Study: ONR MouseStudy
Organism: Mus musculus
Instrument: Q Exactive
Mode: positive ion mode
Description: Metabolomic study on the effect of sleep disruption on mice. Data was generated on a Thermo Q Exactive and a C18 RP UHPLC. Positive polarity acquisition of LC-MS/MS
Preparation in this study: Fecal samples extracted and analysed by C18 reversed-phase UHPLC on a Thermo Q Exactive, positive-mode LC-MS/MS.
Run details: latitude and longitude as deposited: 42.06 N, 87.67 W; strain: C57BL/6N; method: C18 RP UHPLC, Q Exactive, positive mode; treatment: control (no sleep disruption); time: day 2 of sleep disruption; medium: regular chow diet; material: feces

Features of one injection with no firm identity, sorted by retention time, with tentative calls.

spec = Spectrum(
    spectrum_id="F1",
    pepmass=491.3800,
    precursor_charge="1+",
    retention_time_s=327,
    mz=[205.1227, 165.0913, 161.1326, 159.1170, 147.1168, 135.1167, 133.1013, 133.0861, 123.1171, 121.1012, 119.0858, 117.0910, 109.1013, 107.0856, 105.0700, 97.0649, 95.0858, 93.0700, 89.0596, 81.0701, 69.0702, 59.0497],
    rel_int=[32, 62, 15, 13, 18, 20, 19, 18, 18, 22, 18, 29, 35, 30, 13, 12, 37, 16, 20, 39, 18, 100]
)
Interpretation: Fragments with one fitting formula: 161.1326 C12H17+, 159.1170 C12H15+, 147.1168 C11H15+, 135.1167 C10H15+, 133.1013 C10H13+, 123.1171 C9H15+, 119.0858 C9H11+, 109.1013 C8H13+, 107.0856 C8H11+, 105.0700 C8H9+, 95.0858 C7H11+, 93.0700 C7H9+, 89.0596 C4H9O2+, 81.0701 C6H9+, 69.0702 C5H9+, 59.0497 C3H7O+. Commonly read as 89.0596 (polyethylene glycol unit), though other structures fit. Ranked ion formulas (unconfirmed): C24H51N4O6+ (100% of fragment height). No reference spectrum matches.

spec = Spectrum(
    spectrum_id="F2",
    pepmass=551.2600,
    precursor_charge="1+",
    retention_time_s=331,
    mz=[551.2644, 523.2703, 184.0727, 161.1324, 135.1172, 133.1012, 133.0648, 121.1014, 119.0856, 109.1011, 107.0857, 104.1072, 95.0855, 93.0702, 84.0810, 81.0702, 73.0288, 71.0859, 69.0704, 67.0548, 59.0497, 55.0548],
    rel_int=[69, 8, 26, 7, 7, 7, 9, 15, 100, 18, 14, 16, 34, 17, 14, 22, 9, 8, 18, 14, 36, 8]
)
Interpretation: Fragments with one fitting formula: 161.1324 C12H17+, 135.1172 C10H15+, 133.1012 C10H13+, 119.0856 C9H11+, 109.1011 C8H13+, 107.0857 C8H11+, 104.1072 C5H14NO+, 95.0855 C7H11+, 93.0702 C7H9+, 84.0810 C5H10N+, 81.0702 C6H9+, 73.0288 C3H5O2+, 71.0859 C5H11+, 69.0704 C5H9+, 67.0548 C5H7+, 59.0497 C3H7O+, 55.0548 C4H7+. Commonly read as 104.1072 (choline), though other structures fit. Ranked ion formulas (unconfirmed): C27H39N2O10+ (97% of fragment height). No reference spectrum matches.

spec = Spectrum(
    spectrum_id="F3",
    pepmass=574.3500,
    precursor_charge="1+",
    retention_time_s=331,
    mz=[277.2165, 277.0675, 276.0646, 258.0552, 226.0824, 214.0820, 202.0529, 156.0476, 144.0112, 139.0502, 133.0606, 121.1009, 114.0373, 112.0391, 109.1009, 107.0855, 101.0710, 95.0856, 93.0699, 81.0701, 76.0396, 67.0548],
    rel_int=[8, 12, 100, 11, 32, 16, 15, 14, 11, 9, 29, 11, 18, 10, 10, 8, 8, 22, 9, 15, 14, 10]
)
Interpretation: Fragments with one fitting formula: 112.0391 C5H6NO2+, 109.1009 C8H13+, 107.0855 C8H11+, 101.0710 C4H9N2O+, 95.0856 C7H11+, 93.0699 C7H9+, 81.0701 C6H9+, 76.0396 C2H6NO2+, 67.0548 C5H7+. No confident formula. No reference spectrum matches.

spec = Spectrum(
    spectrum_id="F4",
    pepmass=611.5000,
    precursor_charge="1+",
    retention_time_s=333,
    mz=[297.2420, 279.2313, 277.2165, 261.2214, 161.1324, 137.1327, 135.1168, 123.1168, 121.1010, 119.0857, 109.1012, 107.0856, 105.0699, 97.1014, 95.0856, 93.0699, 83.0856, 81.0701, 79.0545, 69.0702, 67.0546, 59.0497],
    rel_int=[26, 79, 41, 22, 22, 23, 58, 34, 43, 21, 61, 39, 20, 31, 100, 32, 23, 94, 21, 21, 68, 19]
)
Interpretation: Fragments with one fitting formula: 161.1324 C12H17+, 137.1327 C10H17+, 135.1168 C10H15+, 123.1168 C9H15+, 119.0857 C9H11+, 109.1012 C8H13+, 107.0856 C8H11+, 105.0699 C8H9+, 97.1014 C7H13+, 95.0856 C7H11+, 93.0699 C7H9+, 83.0856 C6H11+, 81.0701 C6H9+, 79.0545 C6H7+, 69.0702 C5H9+, 67.0546 C5H7+, 59.0497 C3H7O+. Ranked ion formulas (unconfirmed): C40H67O4+ (100% of fragment height). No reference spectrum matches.

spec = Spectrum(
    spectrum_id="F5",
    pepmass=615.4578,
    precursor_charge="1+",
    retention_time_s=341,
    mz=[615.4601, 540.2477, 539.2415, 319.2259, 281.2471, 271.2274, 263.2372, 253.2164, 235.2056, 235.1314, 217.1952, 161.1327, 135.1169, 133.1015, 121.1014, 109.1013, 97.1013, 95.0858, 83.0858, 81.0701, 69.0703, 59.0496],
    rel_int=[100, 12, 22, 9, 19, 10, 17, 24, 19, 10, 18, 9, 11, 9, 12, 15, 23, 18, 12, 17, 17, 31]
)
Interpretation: Fragments with one fitting formula: 161.1327 C12H17+, 135.1169 C10H15+, 133.1015 C10H13+, 109.1013 C8H13+, 97.1013 C7H13+, 95.0858 C7H11+, 83.0858 C6H11+, 81.0701 C6H9+, 69.0703 C5H9+, 59.0496 C3H7O+. Ranked ion formulas (unconfirmed): C33H63N2O8+ (90% of fragment height). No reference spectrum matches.

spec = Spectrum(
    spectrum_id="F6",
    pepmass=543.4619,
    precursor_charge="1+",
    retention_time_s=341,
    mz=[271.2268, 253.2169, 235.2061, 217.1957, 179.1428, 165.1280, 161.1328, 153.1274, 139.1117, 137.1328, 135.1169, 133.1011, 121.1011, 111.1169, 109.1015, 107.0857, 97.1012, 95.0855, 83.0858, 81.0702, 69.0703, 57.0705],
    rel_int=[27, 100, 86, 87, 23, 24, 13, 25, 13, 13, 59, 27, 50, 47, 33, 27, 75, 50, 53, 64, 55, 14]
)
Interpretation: Ranked ion formulas (unconfirmed): C32H63O6+ (100% of fragment height). Top candidate: [M+H]+ of C32H62O6. Assuming C32H63O6+: peaks explained: 271.2268 C16H31O3+, 253.2169 C16H29O2+, 235.2061 C16H27O+, 217.1957 C16H25+, 179.1428 C12H19O+, 165.1280 C11H17O+, 161.1328 C12H17+, 153.1274 C10H17O+, 139.1117 C9H15O+, 137.1328 C10H17+, 135.1169 C10H15+, 133.1011 C10H13+, 111.1169 C8H15+, 109.1015 C8H13+, 107.0857 C8H11+, 97.1012 C7H13+, 95.0855 C7H11+, 83.0858 C6H11+, 81.0702 C6H9+, 69.0703 C5H9+, 57.0705 C4H9+. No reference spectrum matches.

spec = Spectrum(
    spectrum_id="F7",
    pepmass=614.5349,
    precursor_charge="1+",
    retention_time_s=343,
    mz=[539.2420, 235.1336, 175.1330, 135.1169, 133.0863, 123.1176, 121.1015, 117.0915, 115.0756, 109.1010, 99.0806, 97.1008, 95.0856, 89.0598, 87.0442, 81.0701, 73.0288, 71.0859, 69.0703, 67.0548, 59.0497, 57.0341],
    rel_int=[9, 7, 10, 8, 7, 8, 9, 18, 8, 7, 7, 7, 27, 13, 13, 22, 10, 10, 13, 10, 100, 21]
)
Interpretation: Ion formula probably C36H72NO6+.
Peak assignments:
  57.0341 C3H5O+
  59.0497 C3H7O+
  67.0548 C5H7+
  69.0703 C5H9+
  71.0859 C5H11+
  73.0288 C3H5O2+
  81.0701 C6H9+
  87.0442 C4H7O2+
  95.0856 C7H11+
  97.1008 C7H13+
  99.0806 C6H11O+
  109.1010 C8H13+
  115.0756 C6H11O2+
  117.0915 C6H13O2+
  123.1176 C9H15+
  135.1169 C10H15+
  175.1330 C9H19O3+
  235.1336 C14H19O3+

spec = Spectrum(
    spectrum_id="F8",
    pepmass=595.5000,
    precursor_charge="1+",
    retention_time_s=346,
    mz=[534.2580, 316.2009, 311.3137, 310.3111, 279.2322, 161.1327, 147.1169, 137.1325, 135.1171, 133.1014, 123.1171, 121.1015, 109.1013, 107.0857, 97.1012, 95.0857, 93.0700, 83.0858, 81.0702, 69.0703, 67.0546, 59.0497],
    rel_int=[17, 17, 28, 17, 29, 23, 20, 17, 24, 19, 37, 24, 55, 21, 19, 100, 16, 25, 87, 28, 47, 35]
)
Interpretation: Fragments with one fitting formula: 161.1327 C12H17+, 147.1169 C11H15+, 137.1325 C10H17+, 135.1171 C10H15+, 133.1014 C10H13+, 123.1171 C9H15+, 109.1013 C8H13+, 107.0857 C8H11+, 97.1012 C7H13+, 95.0857 C7H11+, 93.0700 C7H9+, 83.0858 C6H11+, 81.0702 C6H9+, 69.0703 C5H9+, 67.0546 C5H7+, 59.0497 C3H7O+. No confident formula. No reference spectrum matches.
